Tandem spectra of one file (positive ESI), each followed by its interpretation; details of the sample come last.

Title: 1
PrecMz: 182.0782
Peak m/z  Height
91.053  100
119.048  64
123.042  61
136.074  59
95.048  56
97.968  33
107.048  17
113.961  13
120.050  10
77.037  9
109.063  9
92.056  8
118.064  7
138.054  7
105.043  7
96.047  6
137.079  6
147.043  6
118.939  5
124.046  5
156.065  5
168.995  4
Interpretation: [M+H]+ of C9H11NO3, probably Tyrosine, NC(Cc1ccc(O)cc1)C(=O)O. Class: Carboxylic acids and derivatives. Retention time: 20 s.
Peaks: 77.037 C6H5+ phenyl; 91.053 C7H7+ benzyl/tropylium; 95.048 C6H7O+ (piece *c1ccc(O)cc1); 107.048 C7H7O+ hydroxybenzyl; 109.063 C7H9O+ (piece *Cc1ccc(O)cc1); 118.064 C8H8N+ loss of CH2O2 + H2O; 119.048 C8H7O+ loss of CH5NO2; 123.042 C7H7O2+ loss of C2H5NO; 136.074 C8H10NO+ tyrosine immonium; 138.054 C7H8NO2+ loss of C2H4O; 147.043 C9H7O2+ loss of H2O + NH3; 156.065 C7H10NO3+ loss of C2H2
Chance of each structure for C9H11NO3 [M+H]+: Tyrosine, NC(Cc1ccc(O)cc1)C(=O)O, p=89%; none of these, p=11%

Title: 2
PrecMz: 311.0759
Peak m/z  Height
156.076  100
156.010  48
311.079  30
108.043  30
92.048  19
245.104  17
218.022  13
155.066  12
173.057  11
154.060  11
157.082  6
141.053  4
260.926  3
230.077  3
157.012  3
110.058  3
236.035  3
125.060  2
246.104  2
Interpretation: [M+H]+ of C12H14N4O4S; a weak lead is Sulfadimethoxine, COc1cc(NS(=O)(=O)c2ccc(N)cc2)nc(OC)n1 or something close to it. Retention time: 232 s.
Peaks: 92.048 C6H6N+; 108.043 C6H6NO+; 141.053 C7H9O3+ loss of C5H6N4OS; 154.060 C6H8N3O2+ loss of C6H7NO2S; 156.010 C6H6NO2S+ loss of C6H9N3O2; 156.076 C6H10N3O2+ loss of C6H5NO2S; 218.022 C6H8N3O4S+ loss of C6H7N; 245.104 C12H13N4O2+ loss of H2O2S; 311.079 C12H15N4O4S+ (precursor)
Chance of each structure for C12H14N4O4S [M+H]+: Sulfadimethoxine, COc1cc(NS(=O)(=O)c2ccc(N)cc2)nc(OC)n1, p=10%; Sulfadoxine, COc1ncnc(NS(=O)(=O)c2ccc(N)cc2)c1OC, p=6%; sulphamoprine, COc1cc(OC)nc(NS(=O)(=O)c2ccc(N)cc2)n1, p=4%; none of these, p=80%

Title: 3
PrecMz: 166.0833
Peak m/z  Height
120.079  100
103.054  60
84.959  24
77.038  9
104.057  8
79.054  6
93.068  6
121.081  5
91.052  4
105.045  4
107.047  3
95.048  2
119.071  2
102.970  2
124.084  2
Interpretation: Likely formula C9H11NO2 ([M+H]+, ion C9H12NO2+). Retention time: 30 s.
Peaks: 77.038 C6H5+ loss of C3H7NO2; 79.054 C6H7+ loss of C3H5NO2; 93.068 C7H9+ loss of C2H3NO2; 103.054 C8H7+ loss of CH5NO2; 120.079 C8H10N+ loss of CH2O2
Chance of each structure for C9H11NO2 [M+H]+: Phenylalanine, NC(Cc1ccccc1)C(=O)O, p=30%; none of these, p=70%

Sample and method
Species: Mus musculus
MS platform: maXis
Run details: treatment: control virus (no DREADD) with C21; time: day 9 of C21; material: feces; genotype: TH-Cre
Repository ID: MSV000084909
